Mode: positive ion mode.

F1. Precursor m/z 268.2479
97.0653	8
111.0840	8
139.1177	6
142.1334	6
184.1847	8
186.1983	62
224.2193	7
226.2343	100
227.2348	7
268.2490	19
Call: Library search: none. No formula scored well. Eluted at 12.2 min.

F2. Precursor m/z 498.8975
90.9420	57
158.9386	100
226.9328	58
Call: Reads as inorganic or metal-containing ion. Confidence 0.80. Eluted at 11.5 min.

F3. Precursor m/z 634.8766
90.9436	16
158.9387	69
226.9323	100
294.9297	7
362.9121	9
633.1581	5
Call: Reads as inorganic or metal-containing ion. Confidence 0.80. Eluted at 12.0 min.

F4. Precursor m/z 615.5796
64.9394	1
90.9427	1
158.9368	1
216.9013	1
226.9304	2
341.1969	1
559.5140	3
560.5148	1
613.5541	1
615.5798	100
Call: Reads as inorganic or metal-containing ion. Confidence 0.80. Eluted at 11.2 min.

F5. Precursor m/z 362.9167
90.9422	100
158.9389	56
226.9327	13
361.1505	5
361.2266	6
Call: Reads as inorganic or metal-containing ion. A better scan would help confirm this. Confidence 0.51. Eluted at 12.1 min.

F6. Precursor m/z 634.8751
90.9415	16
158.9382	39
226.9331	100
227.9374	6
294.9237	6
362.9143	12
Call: Reads as inorganic or metal-containing ion. Confidence 0.80. Eluted at 11.9 min.

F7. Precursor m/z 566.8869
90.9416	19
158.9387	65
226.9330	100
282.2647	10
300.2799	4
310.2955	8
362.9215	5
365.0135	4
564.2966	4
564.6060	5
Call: Reads as inorganic or metal-containing ion. Confidence 0.80. Eluted at 11.3 min.

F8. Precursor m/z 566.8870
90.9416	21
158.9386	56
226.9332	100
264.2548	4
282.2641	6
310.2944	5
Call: Reads as inorganic or metal-containing ion. Confidence 0.80. Eluted at 11.8 min.

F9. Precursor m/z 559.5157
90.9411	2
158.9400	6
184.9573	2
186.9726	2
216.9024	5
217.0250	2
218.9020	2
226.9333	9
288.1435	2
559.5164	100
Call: Reads as inorganic or metal-containing ion. Confidence 0.80. Eluted at 11.8 min.

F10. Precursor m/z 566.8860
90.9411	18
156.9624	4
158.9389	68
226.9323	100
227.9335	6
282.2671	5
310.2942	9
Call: Reads as inorganic or metal-containing ion. Confidence 0.80. Eluted at 11.9 min.

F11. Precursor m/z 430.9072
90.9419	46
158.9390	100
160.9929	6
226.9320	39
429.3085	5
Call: Reads as inorganic or metal-containing ion. Confidence 0.80. Eluted at 11.3 min.

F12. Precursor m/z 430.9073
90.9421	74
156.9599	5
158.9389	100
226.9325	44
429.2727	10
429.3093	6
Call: Reads as inorganic or metal-containing ion. Confidence 0.80. Eluted at 12.0 min.

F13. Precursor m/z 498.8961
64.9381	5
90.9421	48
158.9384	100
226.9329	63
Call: Reads as inorganic or metal-containing ion. Confidence 0.80. Eluted at 11.4 min.

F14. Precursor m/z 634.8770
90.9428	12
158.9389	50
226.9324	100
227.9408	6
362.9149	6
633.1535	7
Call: Reads as inorganic or metal-containing ion. Confidence 0.80. Eluted at 11.7 min.

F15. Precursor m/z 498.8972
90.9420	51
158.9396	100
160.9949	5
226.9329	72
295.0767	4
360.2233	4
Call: Reads as inorganic or metal-containing ion. Confidence 0.80. Eluted at 12.0 min.

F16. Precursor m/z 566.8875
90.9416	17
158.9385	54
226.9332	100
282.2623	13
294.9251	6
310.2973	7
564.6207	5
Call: Reads as inorganic or metal-containing ion. Confidence 0.80. Eluted at 10.9 min.

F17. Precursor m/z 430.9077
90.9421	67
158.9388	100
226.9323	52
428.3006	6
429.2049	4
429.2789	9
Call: Reads as inorganic or metal-containing ion. Confidence 0.80. Eluted at 11.4 min.

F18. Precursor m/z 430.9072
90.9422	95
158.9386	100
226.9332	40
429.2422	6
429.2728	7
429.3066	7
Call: Reads as inorganic or metal-containing ion. Confidence 0.80. Eluted at 12.0 min.

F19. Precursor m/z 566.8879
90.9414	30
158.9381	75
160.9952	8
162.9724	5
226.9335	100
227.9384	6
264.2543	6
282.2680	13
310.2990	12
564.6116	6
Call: Reads as inorganic or metal-containing ion. Confidence 0.80. Eluted at 11.3 min.

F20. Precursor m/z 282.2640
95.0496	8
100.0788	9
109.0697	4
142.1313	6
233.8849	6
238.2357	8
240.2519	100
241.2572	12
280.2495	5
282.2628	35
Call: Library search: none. No formula scored well. Precursor loses C2H2O to 240.2519. Eluted at 12.2 min.

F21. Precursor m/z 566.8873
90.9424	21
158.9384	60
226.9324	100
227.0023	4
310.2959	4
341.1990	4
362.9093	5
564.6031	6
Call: Reads as inorganic or metal-containing ion. Confidence 0.80. Eluted at 11.2 min.

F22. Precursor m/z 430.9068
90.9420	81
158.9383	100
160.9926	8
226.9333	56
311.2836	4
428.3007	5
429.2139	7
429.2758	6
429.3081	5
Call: Reads as inorganic or metal-containing ion. Confidence 0.80. Eluted at 11.9 min.

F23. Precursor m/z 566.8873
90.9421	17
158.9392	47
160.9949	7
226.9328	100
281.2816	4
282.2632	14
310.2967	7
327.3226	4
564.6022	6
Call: Reads as inorganic or metal-containing ion. Confidence 0.80. Eluted at 11.2 min.

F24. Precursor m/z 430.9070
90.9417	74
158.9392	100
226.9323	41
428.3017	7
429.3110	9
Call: Reads as inorganic or metal-containing ion. Confidence 0.80. Eluted at 11.4 min.

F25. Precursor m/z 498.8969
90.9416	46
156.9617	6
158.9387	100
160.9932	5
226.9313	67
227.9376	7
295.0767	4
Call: Reads as inorganic or metal-containing ion. Confidence 0.80. Eluted at 11.5 min.

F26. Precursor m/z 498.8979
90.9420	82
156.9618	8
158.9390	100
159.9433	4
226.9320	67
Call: Reads as inorganic or metal-containing ion. Confidence 0.80. Eluted at 12.1 min.

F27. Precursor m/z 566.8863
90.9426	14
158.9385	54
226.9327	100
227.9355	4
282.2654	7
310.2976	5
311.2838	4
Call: Reads as inorganic or metal-containing ion. Confidence 0.80. Eluted at 11.9 min.

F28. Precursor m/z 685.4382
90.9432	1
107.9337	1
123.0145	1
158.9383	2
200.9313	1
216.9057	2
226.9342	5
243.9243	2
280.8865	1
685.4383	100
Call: Tentative composition C42H63NaO4P+. Another ion of the same compound would help confirm this. Eluted at 11.0 min.

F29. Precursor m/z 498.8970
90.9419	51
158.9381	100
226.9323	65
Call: Reads as inorganic or metal-containing ion. Confidence 0.80. Eluted at 11.4 min.

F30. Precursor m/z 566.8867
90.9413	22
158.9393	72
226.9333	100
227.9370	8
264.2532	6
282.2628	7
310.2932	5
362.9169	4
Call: Reads as inorganic or metal-containing ion. Confidence 0.80. Eluted at 11.9 min.

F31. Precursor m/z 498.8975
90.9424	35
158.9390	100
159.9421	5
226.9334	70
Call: Reads as inorganic or metal-containing ion. Confidence 0.80. Eluted at 12.0 min.

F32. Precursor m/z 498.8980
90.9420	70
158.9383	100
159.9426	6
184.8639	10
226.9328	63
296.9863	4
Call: Reads as inorganic or metal-containing ion. Confidence 0.80. Eluted at 12.1 min.

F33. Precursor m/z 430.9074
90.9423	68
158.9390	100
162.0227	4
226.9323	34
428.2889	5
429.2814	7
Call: Reads as inorganic or metal-containing ion. Confidence 0.80. Eluted at 11.4 min.

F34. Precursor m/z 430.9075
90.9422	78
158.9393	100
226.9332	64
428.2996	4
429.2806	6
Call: Reads as inorganic or metal-containing ion. Confidence 0.80. Eluted at 11.9 min.

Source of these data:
Organisms in the study include: Sarcophyton glaucum, Sarcophyton trocheliophorum
Mass spectrometer: maXis
Method: C18 reverse phase, ESI positive, maXis
Title: Sarcophyton coral samples from Palau
Accession: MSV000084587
